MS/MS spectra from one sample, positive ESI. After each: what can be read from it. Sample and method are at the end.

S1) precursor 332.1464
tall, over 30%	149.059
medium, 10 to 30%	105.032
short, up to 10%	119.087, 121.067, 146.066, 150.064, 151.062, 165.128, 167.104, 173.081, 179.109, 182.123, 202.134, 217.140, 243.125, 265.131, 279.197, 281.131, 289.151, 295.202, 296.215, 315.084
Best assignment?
Tentative composition C18H22NO5+. This scan alone may not settle the call. RT 276 s.
Peaks:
173.081 C8H13O4+
167.104 C10H15O2+
149.059 C9H9O2+
105.032 C7H5O+
Ranked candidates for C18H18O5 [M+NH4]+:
Diethylene glycol dibenzoate, O=C(OCCOCCOC(=O)c1ccccc1)c1ccccc1, p=0.14
not listed, p=0.86

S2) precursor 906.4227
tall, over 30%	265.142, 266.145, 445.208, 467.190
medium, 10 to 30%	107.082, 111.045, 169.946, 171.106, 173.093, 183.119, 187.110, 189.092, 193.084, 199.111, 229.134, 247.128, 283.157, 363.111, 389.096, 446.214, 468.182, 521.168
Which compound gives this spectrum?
Tentative composition C42H68NO20+. Another ion of the same compound would help confirm this. RT 150 s.
Peaks:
521.168 C18H33O17+
265.142 C15H21O4+
199.111 C14H15O+
193.084 C11H13O3+
189.092 C12H13O2+
187.110 C13H15O+
173.093 C12H13O+
111.045 C6H7O2+

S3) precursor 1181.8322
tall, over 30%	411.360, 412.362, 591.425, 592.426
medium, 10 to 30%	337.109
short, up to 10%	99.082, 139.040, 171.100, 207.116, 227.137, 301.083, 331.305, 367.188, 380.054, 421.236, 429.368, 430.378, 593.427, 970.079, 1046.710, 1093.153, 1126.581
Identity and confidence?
Tentative composition C70H117O14+. Another ion of the same compound would help confirm this. Some main peaks are unassigned, so the spectrum may be mixed. RT 435 s.

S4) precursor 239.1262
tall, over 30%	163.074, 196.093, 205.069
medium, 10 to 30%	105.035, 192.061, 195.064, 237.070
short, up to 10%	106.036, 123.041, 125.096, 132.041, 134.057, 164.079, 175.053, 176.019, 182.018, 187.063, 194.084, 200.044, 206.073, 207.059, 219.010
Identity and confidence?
Tentative composition C13H19O4+. This scan alone may not settle the call. RT 22 s.

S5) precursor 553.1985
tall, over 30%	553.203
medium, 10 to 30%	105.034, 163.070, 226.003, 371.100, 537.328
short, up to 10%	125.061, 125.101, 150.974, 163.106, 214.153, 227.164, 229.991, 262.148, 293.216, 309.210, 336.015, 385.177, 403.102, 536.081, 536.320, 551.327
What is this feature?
Tentative composition C30H31O10+. The selected precursor is its M+2 isotope peak. RT 367 s.

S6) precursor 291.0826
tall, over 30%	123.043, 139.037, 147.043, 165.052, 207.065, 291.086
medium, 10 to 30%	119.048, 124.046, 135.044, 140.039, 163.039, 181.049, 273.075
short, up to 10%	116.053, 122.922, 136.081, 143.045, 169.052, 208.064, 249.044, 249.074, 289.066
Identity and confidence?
Tentatively epicatechin, Oc1cc(O)c2c(c1)OC(c1ccc(O)c(O)c1)C(O)C2 or a related isomer (C15H14O6, [M+H]+). RT 119 s.
Peaks:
291.086 C15H15O6+ precursor
273.075 C15H13O5+
249.074 C13H13O5+
207.065 C11H11O4+
181.049 C9H9O4+
163.039 C9H7O3+
147.043 C9H7O2+
139.037 C7H7O3+
135.044 C8H7O2+
123.043 C7H7O2+
119.048 C8H7O+
Ranked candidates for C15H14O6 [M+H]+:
epicatechin, Oc1cc(O)c2c(c1)OC(c1ccc(O)c(O)c1)C(O)C2, p=0.35
2-(2,3-dihydroxyphenyl)-3,4-dihydro-2H-chromene-3,5,7-triol, Oc1cc(O)c2c(c1)OC(c1cccc(O)c1O)C(O)C2, p=0.04
not listed, p=0.61

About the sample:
Sample origin: Homo sapiens
Instrument: maXis
Run details: material: skin swab
Study: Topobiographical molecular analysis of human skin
